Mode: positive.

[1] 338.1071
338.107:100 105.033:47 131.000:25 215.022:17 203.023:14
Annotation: Tentatively Diethylene glycol dibenzoate, O=C(OCCOCCOC(=O)c1ccccc1)c1ccccc1 (C18H18O5, [M+Na]+). The selected precursor is its M+1 isotope peak. (p = 0.66). Retention 2.0 min.

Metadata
Species: Homo sapiens
Acquired on: maXis
Preparation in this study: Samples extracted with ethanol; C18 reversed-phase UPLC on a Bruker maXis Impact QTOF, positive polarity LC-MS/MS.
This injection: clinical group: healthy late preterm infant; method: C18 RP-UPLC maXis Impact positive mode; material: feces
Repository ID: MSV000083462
